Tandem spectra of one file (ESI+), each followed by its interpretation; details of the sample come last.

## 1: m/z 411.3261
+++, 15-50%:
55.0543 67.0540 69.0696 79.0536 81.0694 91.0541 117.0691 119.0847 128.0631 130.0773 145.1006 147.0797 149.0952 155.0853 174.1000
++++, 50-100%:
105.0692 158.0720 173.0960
C28H43O2+; most likely C28H42O2 as [M+H]+. No structure assigned. Confidence 0.84. Retention 403 s.
Fragment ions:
- m/z 173.0960 C12H13O+
- m/z 158.0720 C11H10O+•
- m/z 155.0853 C12H11+
- m/z 149.0952 C10H13O+
- m/z 147.0797 C10H11O+
- m/z 145.1006 C11H13+
- m/z 130.0773 C10H10+•
- m/z 119.0847 C9H11+
- m/z 117.0691 C9H9+
- m/z 105.0692 C8H9+
- m/z 91.0541 C7H7+
- m/z 81.0694 C6H9+
- m/z 79.0536 C6H7+
- m/z 69.0696 C5H9+
- m/z 67.0540 C5H7+
- m/z 55.0543 C4H7+
Possible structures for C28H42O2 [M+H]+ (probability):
- CC(C)C(C)C=CC(C)C1CCC2C3=C(CCC21C)C1(C)CCC(O)CC1=CC3=O: 14%
- none of these: 86%

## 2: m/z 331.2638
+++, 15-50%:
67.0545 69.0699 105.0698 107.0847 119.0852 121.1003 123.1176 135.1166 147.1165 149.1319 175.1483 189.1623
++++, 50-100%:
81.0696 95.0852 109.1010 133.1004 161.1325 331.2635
A weak lead: FA 22:4;O, C22H36O3, [M+H-H2O]+. Confidence 0.82. Retention 408 s.
Fragment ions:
- m/z 331.2635 precursor
- m/z 175.1483 C13H19+
- m/z 161.1325 C12H17+
- m/z 149.1319 C11H17+
- m/z 147.1165 C11H15+
- m/z 135.1166 C10H15+
- m/z 133.1004 C10H13+
- m/z 123.1176 C9H15+
- m/z 121.1003 C9H13+
- m/z 119.0852 C9H11+
- m/z 109.1010 C8H13+
- m/z 107.0847 C8H11+
- m/z 105.0698 C8H9+
- m/z 95.0852 C7H11+
- m/z 81.0696 C6H9+
- m/z 69.0699 C5H9+
- m/z 67.0545 C5H7+

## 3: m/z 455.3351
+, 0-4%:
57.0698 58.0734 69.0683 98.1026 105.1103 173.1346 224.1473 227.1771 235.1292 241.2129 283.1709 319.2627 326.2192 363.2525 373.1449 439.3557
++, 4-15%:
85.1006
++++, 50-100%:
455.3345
Best ion formula, uncertain: C24H48NaO6+. A better scan would help confirm this. Retention 417 s.

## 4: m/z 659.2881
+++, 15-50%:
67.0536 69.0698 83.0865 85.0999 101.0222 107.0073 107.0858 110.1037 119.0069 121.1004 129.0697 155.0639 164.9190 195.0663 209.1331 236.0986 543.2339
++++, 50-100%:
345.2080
By mass alone: 129.0697 C10H9+, 121.1004 C9H13+, 107.0858 C8H11+, 69.0698 C5H9+, 67.0536 C5H7+. No confident formula. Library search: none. Retention 424 s.

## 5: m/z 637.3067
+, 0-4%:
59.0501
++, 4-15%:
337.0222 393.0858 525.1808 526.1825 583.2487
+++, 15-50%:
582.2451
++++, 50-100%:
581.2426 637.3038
[M+H]+ of C33H50O8P2; best candidate, uncertain: CC(C)(C)c1ccc(OP2(=O)OCC3(CO2)COP(=O)(Oc2ccc(C(C)(C)C)cc2C(C)(C)C)OC3)c(C(C)(C)C)c1. A better scan would help confirm this. Confidence 0.59. Retention 427 s.
Fragment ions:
- m/z 637.3038 precursor
- m/z 581.2426 C29H43O8P2+ (loss of C4H8)
- m/z 525.1808 C25H35O8P2+
- m/z 393.0858 C15H23O8P2+
- m/z 337.0222 C11H15O8P2+
Possible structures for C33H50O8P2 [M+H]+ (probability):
- CC(C)(C)c1ccc(OP2(=O)OCC3(CO2)COP(=O)(Oc2ccc(C(C)(C)C)cc2C(C)(C)C)OC3)c(C(C)(C)C)c1: 59%
- none of these: 41%

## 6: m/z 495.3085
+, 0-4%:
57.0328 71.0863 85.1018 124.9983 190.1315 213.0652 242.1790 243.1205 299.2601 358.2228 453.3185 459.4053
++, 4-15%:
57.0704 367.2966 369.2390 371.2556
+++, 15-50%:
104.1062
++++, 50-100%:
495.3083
By mass alone: 104.1062 C5H14NO+, 85.1018 C6H13+, 71.0863 C5H11+, 57.0704 C4H9+, 57.0328 C3H5O+. Commonly read as 104.1062 (choline), though other structures fit. No confident formula. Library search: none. Retention 428 s.

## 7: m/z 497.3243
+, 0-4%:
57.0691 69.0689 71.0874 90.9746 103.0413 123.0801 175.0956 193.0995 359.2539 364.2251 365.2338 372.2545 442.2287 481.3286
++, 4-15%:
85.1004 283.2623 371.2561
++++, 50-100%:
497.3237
Best ion formula, uncertain: C29H46NaO5+. A better scan would help confirm this. Confidence 0.77. Retention 428 s.
Fragment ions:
- m/z 497.3237 precursor
- m/z 365.2338 C21H33O5+
- m/z 364.2251 C21H32O5+•
- m/z 359.2539 C21H36NaO3+
- m/z 283.2623 C18H35O2+
- m/z 175.0956 C8H15O4+
- m/z 123.0801 C8H11O+
- m/z 85.1004 C6H13+
- m/z 69.0689 C5H9+
- m/z 57.0691 C4H9+

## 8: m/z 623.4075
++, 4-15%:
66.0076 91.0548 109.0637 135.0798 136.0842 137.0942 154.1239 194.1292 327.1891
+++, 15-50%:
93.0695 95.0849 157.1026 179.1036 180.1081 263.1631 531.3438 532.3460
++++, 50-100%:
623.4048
Best ion formula, uncertain: C40H56NaO4+. Likely class: Prenol lipids. Confidence 0.66. Retention 429 s.
Fragment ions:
- m/z 623.4048 precursor
- m/z 263.1631 C16H23O3+
- m/z 194.1292 C12H18O2+•
- m/z 179.1036 C9H16NaO2+
- m/z 137.0942 C7H14NaO+
- m/z 135.0798 C9H11O+
- m/z 95.0849 C7H11+
- m/z 93.0695 C7H9+
- m/z 91.0548 C7H7+
Possible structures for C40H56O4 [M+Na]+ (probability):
- 9'-cis-neoxanthin, CC(C=C=C1C(C)(C)CC(O)CC1(C)O)=CC=CC(C)=CC=CC=C(C)C=CC=C(C)C=CC12OC1(C)CC(O)CC2(C)C: 23%
- capsorubin, CC(C=CC=C(C)C=CC(=O)C1(C)CC(O)CC1(C)C)=CC=CC=C(C)C=CC=C(C)C=CC(=O)C1(C)CC(O)CC1(C)C: 8%
- 5,6-epoxi-capsanthin, CC(C=CC=C(C)C=CC(=O)C1(C)CC(O)CC1(C)C)=CC=CC=C(C)C=CC=C(C)C=CC12OC1(C)CC(O)CC2(C)C: 3%
- none of these: 66%

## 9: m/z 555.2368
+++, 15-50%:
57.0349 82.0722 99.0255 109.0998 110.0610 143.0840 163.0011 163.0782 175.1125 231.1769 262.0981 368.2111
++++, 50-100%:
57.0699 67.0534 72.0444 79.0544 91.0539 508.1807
Best ion formula, uncertain: C33H32N4NaO3+. This ion alone may not settle the call. Confidence 0.58. Retention 431 s.
Fragment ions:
- m/z 262.0981 C16H12N3O+
- m/z 175.1125 C12H15O+
- m/z 110.0610 C6H8NO+
- m/z 91.0539 C7H7+
- m/z 79.0544 C6H7+
- m/z 72.0444 C3H6NO+
- m/z 67.0534 C5H7+
- m/z 57.0699 C4H9+

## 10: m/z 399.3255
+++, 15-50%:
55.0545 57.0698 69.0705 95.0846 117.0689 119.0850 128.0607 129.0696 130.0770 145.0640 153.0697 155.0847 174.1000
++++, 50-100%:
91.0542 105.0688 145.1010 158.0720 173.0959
Tentatively CC(C)CCCC(C)C1CCC2C3=C(CCC21C)C1(C)CCC(O)CC1=CC3=O or a related isomer (C27H42O2, [M+H]+). Likely class: Steroids and steroid derivatives. Confidence 0.50. Retention 432 s.
Fragment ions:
- m/z 173.0959 C12H13O+
- m/z 158.0720 C11H10O+•
- m/z 155.0847 C12H11+
- m/z 153.0697 C12H9+
- m/z 145.1010 C11H13+
- m/z 145.0640 C10H9O+
- m/z 130.0770 C10H10+•
- m/z 129.0696 C10H9+
- m/z 119.0850 C9H11+
- m/z 117.0689 C9H9+
- m/z 95.0846 C7H11+
- m/z 91.0542 C7H7+
- m/z 69.0705 C5H9+
- m/z 57.0698 C4H9+
- m/z 55.0545 C4H7+
Possible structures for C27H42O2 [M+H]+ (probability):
- CC(C)CCCC(C)C1CCC2C3=C(CCC21C)C1(C)CCC(O)CC1=CC3=O: 35%
- CC1=C(C=CC2=CCCC3(C)C2CCC3C(C)CCCC(C)C)CC(O)CC1=O: 6%
- CC(C)CCCC(C)C1CCC2C3C=CC4=CC(=O)CC(O)C4(C)C3CCC12C: 6%
- none of these: 53%

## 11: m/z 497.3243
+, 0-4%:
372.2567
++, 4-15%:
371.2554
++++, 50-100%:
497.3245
C29H46NaO5+; most likely C29H46O5 as [M+Na]+. No structure assigned. A better scan would help confirm this. Confidence 0.70. Retention 435 s.
Fragment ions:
- m/z 497.3245 precursor
- m/z 371.2554 C22H36NaO3+

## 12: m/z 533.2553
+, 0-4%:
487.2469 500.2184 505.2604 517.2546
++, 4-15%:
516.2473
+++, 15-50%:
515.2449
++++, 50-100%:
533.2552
Best ion formula, uncertain: C33H33N4O3+. Confidence 0.60. Retention 436 s.
Fragment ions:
- m/z 533.2552 precursor
- m/z 515.2449 C33H31N4O2+ (loss of H2O)
- m/z 505.2604 C32H33N4O2+ (loss of CO)

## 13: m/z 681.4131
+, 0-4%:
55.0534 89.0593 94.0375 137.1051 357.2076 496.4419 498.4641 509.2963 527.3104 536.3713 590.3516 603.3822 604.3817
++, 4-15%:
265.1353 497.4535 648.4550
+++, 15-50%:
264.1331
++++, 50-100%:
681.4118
Neutral losses: C3H9NO2 to 590.3516. By mass alone: 89.0593 C4H9O2+, 55.0534 C4H7+. No confident formula. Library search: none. Retention 449 s.

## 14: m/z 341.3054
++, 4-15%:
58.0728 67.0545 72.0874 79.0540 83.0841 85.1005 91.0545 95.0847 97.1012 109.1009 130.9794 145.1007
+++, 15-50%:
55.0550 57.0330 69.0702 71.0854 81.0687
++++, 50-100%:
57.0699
A weak lead: MG 18:0, C21H42O4, [M+H-H2O]+. Confidence 0.55. Retention 450 s.
Fragment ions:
- m/z 145.1007 C11H13+
- m/z 109.1009 C8H13+
- m/z 97.1012 C7H13+
- m/z 95.0847 C7H11+
- m/z 91.0545 C7H7+
- m/z 85.1005 C6H13+
- m/z 79.0540 C6H7+
- m/z 71.0854 C5H11+
- m/z 69.0702 C5H9+
- m/z 67.0545 C5H7+
- m/z 57.0699 C4H9+
- m/z 57.0330 C3H5O+
- m/z 55.0550 C4H7+

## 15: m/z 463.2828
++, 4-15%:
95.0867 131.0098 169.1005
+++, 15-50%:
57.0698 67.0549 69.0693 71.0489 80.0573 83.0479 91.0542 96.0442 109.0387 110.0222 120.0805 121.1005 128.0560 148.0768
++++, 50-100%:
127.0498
By mass alone: 169.1005 C13H13+, 127.0498 C5H7N2O2+, 121.1005 C9H13+, 120.0805 C8H10N+, 109.0387 C5H5N2O+, 91.0542 C7H7+, 69.0693 C5H9+, 67.0549 C5H7+, 57.0698 C4H9+. Commonly read as 120.0805 (phenylalanine immonium), 91.0542 (benzyl or tropylium), though other structures fit. No confident formula. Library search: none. Retention 450 s.

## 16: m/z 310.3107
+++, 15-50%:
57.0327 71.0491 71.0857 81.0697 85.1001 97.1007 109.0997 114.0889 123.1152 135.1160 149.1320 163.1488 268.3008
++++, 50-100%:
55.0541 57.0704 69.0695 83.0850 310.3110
C20H40NO+; most likely C20H39NO as [M+H]+. No structure assigned. Confidence 0.71. Retention 458 s.
Fragment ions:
- m/z 310.3110 precursor
- m/z 268.3008 C18H38N+ (loss of C2H2O)
- m/z 163.1488 C12H19+
- m/z 149.1320 C11H17+
- m/z 135.1160 C10H15+
- m/z 97.1007 C7H13+
- m/z 83.0850 C6H11+
- m/z 81.0697 C6H9+
- m/z 71.0857 C5H11+
- m/z 71.0491 C4H7O+
- m/z 69.0695 C5H9+
- m/z 57.0704 C4H9+
- m/z 57.0327 C3H5O+
- m/z 55.0541 C4H7+

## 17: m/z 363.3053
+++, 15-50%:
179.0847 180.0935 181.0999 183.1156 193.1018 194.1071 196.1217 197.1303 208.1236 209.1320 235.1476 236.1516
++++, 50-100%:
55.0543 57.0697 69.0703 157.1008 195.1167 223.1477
Best ion formula, uncertain: C27H39+. A better scan would help confirm this. Confidence 0.76. Retention 467 s.
Fragment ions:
- m/z 235.1476 C18H19+
- m/z 223.1477 C17H19+
- m/z 209.1320 C16H17+
- m/z 208.1236 C16H16+•
- m/z 195.1167 C15H15+
- m/z 193.1018 C15H13+
- m/z 180.0935 C14H12+•
- m/z 179.0847 C14H11+
- m/z 157.1008 C12H13+
- m/z 69.0703 C5H9+
- m/z 57.0697 C4H9+
- m/z 55.0543 C4H7+

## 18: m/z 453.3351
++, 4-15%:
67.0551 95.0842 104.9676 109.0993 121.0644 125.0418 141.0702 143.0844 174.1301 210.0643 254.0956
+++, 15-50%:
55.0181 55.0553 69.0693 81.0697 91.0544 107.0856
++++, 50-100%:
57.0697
Tentatively Boldenone undecylenate, C=CCCCCCCCCC(=O)OC1CCC2C3CCC4=CC(=O)C=CC4(C)C3CCC12C or a related isomer (C30H44O3, [M+H]+). Confidence 0.56. Retention 470 s.
Fragment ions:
- m/z 141.0702 C11H9+
- m/z 121.0644 C8H9O+
- m/z 107.0856 C8H11+
- m/z 91.0544 C7H7+
- m/z 81.0697 C6H9+
- m/z 69.0693 C5H9+
- m/z 67.0551 C5H7+
- m/z 57.0697 C4H9+
- m/z 55.0181 C3H3O+
Possible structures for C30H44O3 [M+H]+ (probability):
- Boldenone undecylenate, C=CCCCCCCCCC(=O)OC1CCC2C3CCC4=CC(=O)C=CC4(C)C3CCC12C: 56%
- none of these: 44%

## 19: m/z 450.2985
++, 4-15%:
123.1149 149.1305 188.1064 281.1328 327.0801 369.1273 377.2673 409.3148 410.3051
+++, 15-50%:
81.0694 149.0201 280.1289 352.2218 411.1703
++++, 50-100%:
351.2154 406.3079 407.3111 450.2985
Neutral losses: CO2 to 406.3079. By mass alone: 81.0694 C6H9+. No confident formula. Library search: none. Retention 472 s.

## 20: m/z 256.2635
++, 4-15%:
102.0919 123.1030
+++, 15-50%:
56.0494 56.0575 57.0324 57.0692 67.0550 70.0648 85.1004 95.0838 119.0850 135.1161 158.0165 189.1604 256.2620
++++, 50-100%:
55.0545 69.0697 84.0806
C16H34NO+; most likely C16H33NO as [M+H]+. No structure assigned. Confidence 0.78. Retention 478 s.
Fragment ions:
- m/z 256.2620 precursor
- m/z 135.1161 C10H15+
- m/z 102.0919 C5H12NO+
- m/z 85.1004 C6H13+
- m/z 84.0806 C5H10N+
- m/z 70.0648 C4H8N+
- m/z 69.0697 C5H9+
- m/z 67.0550 C5H7+
- m/z 57.0692 C4H9+
- m/z 56.0494 C3H6N+
- m/z 55.0545 C4H7+

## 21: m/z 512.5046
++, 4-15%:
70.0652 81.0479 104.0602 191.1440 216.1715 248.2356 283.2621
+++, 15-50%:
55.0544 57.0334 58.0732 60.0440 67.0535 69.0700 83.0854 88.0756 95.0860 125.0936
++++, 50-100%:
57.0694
Best ion formula, uncertain: C32H66NO3+. A better scan would help confirm this. Confidence 0.70. Retention 481 s.
Fragment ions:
- m/z 283.2621 C18H35O2+
- m/z 191.1440 C13H19O+
- m/z 95.0860 C7H11+
- m/z 88.0756 C4H10NO+
- m/z 83.0854 C6H11+
- m/z 70.0652 C4H8N+
- m/z 69.0700 C5H9+
- m/z 67.0535 C5H7+
- m/z 60.0440 C2H6NO+
- m/z 57.0694 C4H9+
- m/z 57.0334 C3H5O+
- m/z 55.0544 C4H7+

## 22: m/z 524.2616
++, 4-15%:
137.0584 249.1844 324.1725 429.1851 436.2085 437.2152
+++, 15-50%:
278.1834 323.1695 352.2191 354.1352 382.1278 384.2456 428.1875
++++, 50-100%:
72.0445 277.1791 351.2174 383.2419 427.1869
Neutral losses: C2H8NO4P to 383.2419. By mass alone: 72.0445 C3H6NO+. No confident formula. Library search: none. Retention 486 s.

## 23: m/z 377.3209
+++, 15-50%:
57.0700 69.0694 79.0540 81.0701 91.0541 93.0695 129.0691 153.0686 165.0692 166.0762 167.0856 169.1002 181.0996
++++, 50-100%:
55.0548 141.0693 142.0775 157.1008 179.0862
Best ion formula, uncertain: C28H41+. A better scan would help confirm this. Confidence 0.88. Retention 493 s.
Fragment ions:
- m/z 179.0862 C14H11+
- m/z 169.1002 C13H13+
- m/z 167.0856 C13H11+
- m/z 165.0692 C13H9+
- m/z 157.1008 C12H13+
- m/z 142.0775 C11H10+•
- m/z 141.0693 C11H9+
- m/z 129.0691 C10H9+
- m/z 93.0695 C7H9+
- m/z 91.0541 C7H7+
- m/z 81.0701 C6H9+
- m/z 79.0540 C6H7+
- m/z 69.0694 C5H9+
- m/z 57.0700 C4H9+
- m/z 55.0548 C4H7+

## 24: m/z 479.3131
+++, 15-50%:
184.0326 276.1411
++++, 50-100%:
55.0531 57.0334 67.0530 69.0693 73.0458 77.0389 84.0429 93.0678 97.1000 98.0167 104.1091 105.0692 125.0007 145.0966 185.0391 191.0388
By mass alone: 145.0966 C6H13N2O2+, 105.0692 C8H9+, 77.0389 C6H5+, 69.0693 C5H9+, 57.0334 C3H5O+. No confident formula. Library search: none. Retention 493 s.

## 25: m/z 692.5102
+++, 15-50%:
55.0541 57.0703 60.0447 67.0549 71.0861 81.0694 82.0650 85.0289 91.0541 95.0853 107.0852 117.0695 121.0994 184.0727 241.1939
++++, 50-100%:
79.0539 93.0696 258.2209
Ranked ion formulas (unconfirmed): C40H70NO8+ 0.86. Top candidate: [M+H]+ of C40H69NO8. Assuming C40H70NO8+: fragments: 258.2209 C18H28N+, 241.1939 C18H25+, 117.0695 C9H9+, 107.0852 C8H11+, 95.0853 C7H11+, 93.0696 C7H9+, 91.0541 C7H7+, 85.0289 C4H5O2+, 82.0650 C5H8N+, 81.0694 C6H9+, 79.0539 C6H7+, 71.0861 C5H11+, 67.0549 C5H7+, 60.0447 C2H6NO+, 57.0703 C4H9+, 55.0541 C4H7+. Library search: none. Retention 494 s.

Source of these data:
Organism: Tunicata
Instrument: 6545 Q-TOF LC/MS
Study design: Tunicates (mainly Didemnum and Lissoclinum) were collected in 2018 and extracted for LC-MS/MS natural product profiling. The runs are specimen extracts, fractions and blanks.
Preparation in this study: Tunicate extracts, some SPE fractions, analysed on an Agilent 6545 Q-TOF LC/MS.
Material: tunicate
Method: Agilent 6545 Q-TOF LC/MS
Dataset: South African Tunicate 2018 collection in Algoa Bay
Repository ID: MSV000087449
